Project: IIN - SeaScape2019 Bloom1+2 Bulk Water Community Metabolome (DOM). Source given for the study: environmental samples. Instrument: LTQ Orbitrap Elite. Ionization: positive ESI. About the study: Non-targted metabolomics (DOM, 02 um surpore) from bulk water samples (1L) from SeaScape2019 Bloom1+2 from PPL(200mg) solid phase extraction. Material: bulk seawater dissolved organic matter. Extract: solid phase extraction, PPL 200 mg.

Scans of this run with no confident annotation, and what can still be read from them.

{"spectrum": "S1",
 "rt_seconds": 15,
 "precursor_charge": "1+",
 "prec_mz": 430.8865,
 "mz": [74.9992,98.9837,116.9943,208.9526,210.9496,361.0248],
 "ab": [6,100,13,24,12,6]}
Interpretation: Reads as inorganic or metal-containing ion. (p = 0.80)

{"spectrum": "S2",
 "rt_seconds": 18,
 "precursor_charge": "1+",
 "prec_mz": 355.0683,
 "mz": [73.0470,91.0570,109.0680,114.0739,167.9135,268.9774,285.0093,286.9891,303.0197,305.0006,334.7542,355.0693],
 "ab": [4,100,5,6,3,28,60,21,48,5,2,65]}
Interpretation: Reads as siloxane background ion. This scan alone may not settle the call. (p = 0.93)

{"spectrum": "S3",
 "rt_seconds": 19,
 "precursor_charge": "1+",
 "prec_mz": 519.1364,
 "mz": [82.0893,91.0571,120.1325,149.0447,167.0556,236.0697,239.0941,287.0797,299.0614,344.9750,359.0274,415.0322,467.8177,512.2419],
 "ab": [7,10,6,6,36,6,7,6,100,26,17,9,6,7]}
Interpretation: Reads as siloxane background ion. (p = 0.95)

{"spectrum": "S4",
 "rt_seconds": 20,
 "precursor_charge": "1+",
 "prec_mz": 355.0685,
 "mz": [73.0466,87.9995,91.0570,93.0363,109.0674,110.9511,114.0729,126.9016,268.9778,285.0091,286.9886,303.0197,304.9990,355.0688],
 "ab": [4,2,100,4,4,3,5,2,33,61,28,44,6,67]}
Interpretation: Reads as siloxane background ion. This scan alone may not settle the call. (p = 0.93)

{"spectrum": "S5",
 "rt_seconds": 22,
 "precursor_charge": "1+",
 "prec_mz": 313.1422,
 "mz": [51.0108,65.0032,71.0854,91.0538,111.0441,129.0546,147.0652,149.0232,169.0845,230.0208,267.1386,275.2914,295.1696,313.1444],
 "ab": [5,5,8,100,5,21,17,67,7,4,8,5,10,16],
 "annotation": ["","","C5H11+","C7H7+","C6H7O2+","C6H9O3+","C6H11O4+","C8H5O3+","","","","","","precursor"]}
Interpretation: [M+H]+ of C19H20O4; a weak lead is Benzyl butyl phthalate, CCCCOC(=O)c1ccccc1C(=O)OCc1ccccc1 or something close to it. Class: Benzene and substituted derivatives. (p = 0.53).
Candidates for C19H20O4 [M+H]+, with the chance of each: Benzyl butyl phthalate, CCCCOC(=O)c1ccccc1C(=O)OCc1ccccc1: 0.53; other: 0.47

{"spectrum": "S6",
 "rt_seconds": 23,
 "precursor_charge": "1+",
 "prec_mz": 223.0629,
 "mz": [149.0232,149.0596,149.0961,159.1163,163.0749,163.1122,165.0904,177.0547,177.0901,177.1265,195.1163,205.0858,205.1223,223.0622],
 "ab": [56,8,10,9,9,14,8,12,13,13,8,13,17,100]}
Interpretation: Likely calcium adduct ion: CaC10H15O3+. (p = 0.53)

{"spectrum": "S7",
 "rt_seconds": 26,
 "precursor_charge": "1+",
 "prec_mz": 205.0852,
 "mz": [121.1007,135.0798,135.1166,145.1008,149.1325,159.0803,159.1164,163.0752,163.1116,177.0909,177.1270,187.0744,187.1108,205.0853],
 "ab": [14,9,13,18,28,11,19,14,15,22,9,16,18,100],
 "annotation": ["C9H13+ (loss of C3O3)","C9H11O+ (loss of C3H2O2)","","","","C11H11O+ (loss of CH2O2)","","C10H11O2+ (loss of C2H2O)","","C11H13O2+ (loss of CO)","","C12H11O2+ (loss of H2O)","","precursor"]}
Interpretation: The ion is C12H13O3+. (p = 0.99)

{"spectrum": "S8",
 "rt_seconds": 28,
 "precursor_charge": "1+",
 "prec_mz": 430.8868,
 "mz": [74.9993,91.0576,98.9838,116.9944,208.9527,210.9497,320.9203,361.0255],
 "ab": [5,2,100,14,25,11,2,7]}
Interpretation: Reads as inorganic or metal-containing ion. (p = 0.80)

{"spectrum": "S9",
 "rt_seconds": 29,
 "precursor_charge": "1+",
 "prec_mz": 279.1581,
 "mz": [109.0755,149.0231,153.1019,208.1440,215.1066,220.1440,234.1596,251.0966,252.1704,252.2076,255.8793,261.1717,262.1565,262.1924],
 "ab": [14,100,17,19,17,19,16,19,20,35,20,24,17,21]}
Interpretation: Ion formula probably C16H23O4+.

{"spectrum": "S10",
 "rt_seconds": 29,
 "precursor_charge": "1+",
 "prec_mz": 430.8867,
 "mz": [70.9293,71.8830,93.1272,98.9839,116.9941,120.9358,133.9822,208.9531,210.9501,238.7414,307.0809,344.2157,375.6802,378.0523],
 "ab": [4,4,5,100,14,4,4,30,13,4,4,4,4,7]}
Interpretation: Reads as inorganic or metal-containing ion. (p = 0.80)

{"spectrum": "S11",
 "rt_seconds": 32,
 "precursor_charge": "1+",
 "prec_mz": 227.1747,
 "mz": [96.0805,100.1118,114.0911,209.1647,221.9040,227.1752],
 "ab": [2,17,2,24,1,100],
 "annotation": ["C6H10N+","C6H14N+","C6H12NO+","C12H21N2O+ (loss of H2O)","","precursor"]}
Interpretation: [M+H]+ of C12H22N2O2; best candidate, uncertain: 1,8-diazacyclotetradecane-2,7-dione, O=C1CCCCC(=O)NCCCCCCN1. (p = 0.62).
Candidates for C12H22N2O2 [M+H]+, with the chance of each: 1,8-diazacyclotetradecane-2,7-dione, O=C1CCCCC(=O)NCCCCCCN1: 0.62; other: 0.38

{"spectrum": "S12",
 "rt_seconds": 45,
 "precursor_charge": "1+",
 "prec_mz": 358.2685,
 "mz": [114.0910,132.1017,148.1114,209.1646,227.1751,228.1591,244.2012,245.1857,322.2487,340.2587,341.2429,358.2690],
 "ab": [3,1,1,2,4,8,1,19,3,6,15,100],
 "annotation": ["C6H12NO+ (piece *C(=O)CCCCCN)","C6H14NO2+ (piece *NCCCCCC(=O)O)","","C12H21N2O+","C12H23N2O2+ (piece *C(=O)CCCCCNC(=O)CCCCCN)","C12H22NO3+ (piece *CCCCCC(=O)NCCCCCC(=O)O)","","C12H25N2O3+ (piece *NCCCCCC(=O)NCCCCCC(=O)O)","C18H32N3O2+ (loss of 2 H2O)","C18H34N3O3+ (loss of H2O)","C18H33N2O4+ (loss of NH3)","precursor"]}
Interpretation: [M+H]+ of C18H35N3O4, probably 6-[6-(6-aminohexanoylamino)hexanoylamino]hexanoic acid, NCCCCCC(=O)NCCCCCC(=O)NCCCCCC(=O)O. (p = 0.78).
Candidates for C18H35N3O4 [M+H]+, with the chance of each: 6-[6-(6-aminohexanoylamino)hexanoylamino]hexanoic acid, NCCCCCC(=O)NCCCCCC(=O)NCCCCCC(=O)O: 0.78; other: 0.22

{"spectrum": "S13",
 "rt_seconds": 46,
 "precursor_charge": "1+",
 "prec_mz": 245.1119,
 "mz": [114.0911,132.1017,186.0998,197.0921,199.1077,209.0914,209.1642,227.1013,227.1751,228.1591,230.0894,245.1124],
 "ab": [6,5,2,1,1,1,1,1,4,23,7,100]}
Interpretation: Ion formula probably C10H17N2O5+. The call may need more than this one scan.

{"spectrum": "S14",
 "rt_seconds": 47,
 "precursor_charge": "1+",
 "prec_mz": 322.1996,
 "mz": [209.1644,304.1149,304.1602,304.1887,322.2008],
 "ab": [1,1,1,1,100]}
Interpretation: Ion formula probably C18H28NO4+.

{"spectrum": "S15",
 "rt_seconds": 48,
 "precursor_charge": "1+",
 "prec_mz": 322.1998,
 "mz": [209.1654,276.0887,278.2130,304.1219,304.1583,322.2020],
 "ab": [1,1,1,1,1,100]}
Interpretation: Ion formula probably C18H28NO4+.

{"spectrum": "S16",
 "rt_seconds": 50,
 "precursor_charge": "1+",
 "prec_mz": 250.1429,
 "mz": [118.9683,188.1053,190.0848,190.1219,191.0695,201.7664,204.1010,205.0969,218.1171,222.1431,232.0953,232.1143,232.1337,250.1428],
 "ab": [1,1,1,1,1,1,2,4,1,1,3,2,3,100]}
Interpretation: Ion formula probably C14H20NO3+.

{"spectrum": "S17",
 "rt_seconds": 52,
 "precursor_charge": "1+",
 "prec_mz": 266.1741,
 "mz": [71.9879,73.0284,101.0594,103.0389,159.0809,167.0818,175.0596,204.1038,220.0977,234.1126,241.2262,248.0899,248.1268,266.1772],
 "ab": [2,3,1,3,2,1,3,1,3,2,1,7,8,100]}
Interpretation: Fragments with one fitting formula: 103.0389 C4H7O3+, 101.0594 C5H9O2+, 73.0284 C3H5O2+. Formula: undetermined. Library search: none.

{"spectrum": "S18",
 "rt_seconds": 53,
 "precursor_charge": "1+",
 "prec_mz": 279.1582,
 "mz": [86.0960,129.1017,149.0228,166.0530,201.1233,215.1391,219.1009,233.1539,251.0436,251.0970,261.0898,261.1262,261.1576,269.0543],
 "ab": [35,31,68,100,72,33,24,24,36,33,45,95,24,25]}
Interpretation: Mass differences fit CH2O2 to 233.1539. Fragments with one fitting formula: 129.1017 C6H13N2O+, 86.0960 C5H12N+. Often a marker: 86.0960 (leucine or isoleucine immonium); isomers are possible. Formula: undetermined. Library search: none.

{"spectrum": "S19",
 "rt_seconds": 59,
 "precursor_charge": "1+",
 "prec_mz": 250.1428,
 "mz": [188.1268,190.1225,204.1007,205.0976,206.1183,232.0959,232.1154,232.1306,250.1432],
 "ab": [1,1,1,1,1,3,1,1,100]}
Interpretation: Ion formula probably C14H20NO3+. The call may need more than this one scan.

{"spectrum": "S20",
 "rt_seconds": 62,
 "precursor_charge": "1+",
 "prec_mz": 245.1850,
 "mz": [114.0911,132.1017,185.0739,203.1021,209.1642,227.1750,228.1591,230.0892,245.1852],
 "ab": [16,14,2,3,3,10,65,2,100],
 "annotation": ["C6H12NO+ (piece *C(=O)CCCCCN)","C6H14NO2+ (piece *NCCCCCC(=O)O)","","","C12H21N2O+ (loss of 2 H2O)","C12H23N2O2+ (loss of H2O)","C12H22NO3+ (loss of NH3)","","precursor"]}
Interpretation: [M+H]+ of C12H24N2O3, probably N-(6-aminohexanoyl)-6-aminohexanoic acid, NCCCCCC(=O)NCCCCCC(=O)O. Class: Fatty Acyls. (p = 0.72).
Candidates for C12H24N2O3 [M+H]+, with the chance of each: N-(6-aminohexanoyl)-6-aminohexanoic acid, NCCCCCC(=O)NCCCCCC(=O)O: 0.72; other: 0.28

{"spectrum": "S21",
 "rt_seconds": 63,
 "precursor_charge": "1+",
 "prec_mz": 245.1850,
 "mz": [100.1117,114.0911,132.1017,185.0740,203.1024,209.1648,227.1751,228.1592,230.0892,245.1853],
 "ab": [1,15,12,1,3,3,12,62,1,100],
 "annotation": ["","C6H12NO+ (piece *C(=O)CCCCCN)","C6H14NO2+ (piece *NCCCCCC(=O)O)","","","C12H21N2O+ (loss of 2 H2O)","C12H23N2O2+ (loss of H2O)","C12H22NO3+ (loss of NH3)","","precursor"]}
Interpretation: [M+H]+ of C12H24N2O3, probably N-(6-aminohexanoyl)-6-aminohexanoic acid, NCCCCCC(=O)NCCCCCC(=O)O. Class: Fatty Acyls. (p = 0.73).
Candidates for C12H24N2O3 [M+H]+, with the chance of each: N-(6-aminohexanoyl)-6-aminohexanoic acid, NCCCCCC(=O)NCCCCCC(=O)O: 0.73; other: 0.27

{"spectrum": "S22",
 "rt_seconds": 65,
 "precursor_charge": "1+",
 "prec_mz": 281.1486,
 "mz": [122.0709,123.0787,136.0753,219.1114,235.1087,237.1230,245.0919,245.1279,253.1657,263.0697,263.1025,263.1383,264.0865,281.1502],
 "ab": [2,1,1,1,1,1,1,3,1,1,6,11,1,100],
 "annotation": ["","","C8H10NO+","C12H15N2O2+ (loss of C2H6O2)","","C12H17N2O3+ (loss of C2H4O)","","C14H17N2O2+ (loss of 2 H2O)","","","","C14H19N2O3+ (loss of H2O)","","precursor"]}
Interpretation: Ion formula probably C14H21N2O4+. (p = 0.52)

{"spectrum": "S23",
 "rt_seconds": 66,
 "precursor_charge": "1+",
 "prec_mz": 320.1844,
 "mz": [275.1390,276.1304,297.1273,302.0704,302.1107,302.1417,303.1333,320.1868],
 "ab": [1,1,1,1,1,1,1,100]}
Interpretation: Ion formula probably C18H26NO4+. The call may need more than this one scan.

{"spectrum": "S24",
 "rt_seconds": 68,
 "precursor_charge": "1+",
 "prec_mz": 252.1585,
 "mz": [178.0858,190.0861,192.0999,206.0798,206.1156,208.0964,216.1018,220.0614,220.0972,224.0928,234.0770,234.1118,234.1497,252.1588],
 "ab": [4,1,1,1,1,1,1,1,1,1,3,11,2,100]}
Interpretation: Ion formula probably C14H22NO3+. The call may need more than this one scan.

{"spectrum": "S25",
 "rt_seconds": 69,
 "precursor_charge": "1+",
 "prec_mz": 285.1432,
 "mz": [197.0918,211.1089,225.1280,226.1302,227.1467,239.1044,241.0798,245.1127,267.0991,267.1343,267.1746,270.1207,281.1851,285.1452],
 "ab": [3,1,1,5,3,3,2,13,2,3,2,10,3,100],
 "annotation": ["C9H13N2O3+ (loss of C4H8O2)","","","C11H18N2O3+•","","","","C10H17N2O5+ (loss of C3H4)","","C13H19N2O4+ (loss of H2O)","","C12H18N2O5+•","","precursor"]}
Interpretation: Ion formula probably C13H21N2O5+. The call may need more than this one scan. (p = 0.78).
Candidates for C13H20N2O5 [M+H]+, with the chance of each: Palythene, CC=CNC1=C(OC)C(=NCC(=O)O)CC(O)(CO)C1: 0.23; other: 0.77

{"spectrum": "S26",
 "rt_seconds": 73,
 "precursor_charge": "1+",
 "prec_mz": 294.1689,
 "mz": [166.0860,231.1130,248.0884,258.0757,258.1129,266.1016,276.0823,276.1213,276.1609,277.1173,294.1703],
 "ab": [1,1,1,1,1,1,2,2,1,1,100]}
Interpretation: Ion formula probably C16H24NO4+. The call may need more than this one scan.

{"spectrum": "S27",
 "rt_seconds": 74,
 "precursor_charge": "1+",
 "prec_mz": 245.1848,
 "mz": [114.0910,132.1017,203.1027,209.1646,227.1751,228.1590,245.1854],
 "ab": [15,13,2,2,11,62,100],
 "annotation": ["C6H12NO+ (piece *C(=O)CCCCCN)","C6H14NO2+ (piece *NCCCCCC(=O)O)","","","C12H23N2O2+ (loss of H2O)","C12H22NO3+ (loss of NH3)","precursor"]}
Interpretation: [M+H]+ of C12H24N2O3, probably N-(6-aminohexanoyl)-6-aminohexanoic acid, NCCCCCC(=O)NCCCCCC(=O)O. Class: Fatty Acyls. (p = 0.73).
Candidates for C12H24N2O3 [M+H]+, with the chance of each: N-(6-aminohexanoyl)-6-aminohexanoic acid, NCCCCCC(=O)NCCCCCC(=O)O: 0.73; other: 0.27

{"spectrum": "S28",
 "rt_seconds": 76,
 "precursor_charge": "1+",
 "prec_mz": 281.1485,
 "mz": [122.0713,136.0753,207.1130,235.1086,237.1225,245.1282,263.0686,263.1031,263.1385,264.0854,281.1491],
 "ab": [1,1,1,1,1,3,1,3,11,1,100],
 "annotation": ["","C8H10NO+","C11H15N2O2+ (loss of C3H6O2)","","C12H17N2O3+ (loss of C2H4O)","C14H17N2O2+ (loss of 2 H2O)","","","C14H19N2O3+ (loss of H2O)","","precursor"]}
Interpretation: Ion formula probably C14H21N2O4+. Another ion of the same compound would help confirm this. (p = 0.87)

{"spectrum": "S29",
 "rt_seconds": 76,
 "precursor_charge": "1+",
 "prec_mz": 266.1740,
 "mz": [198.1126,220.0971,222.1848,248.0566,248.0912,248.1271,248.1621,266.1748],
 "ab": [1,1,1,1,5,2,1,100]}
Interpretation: The ion is C15H24NO3+. This scan alone may not settle the call.
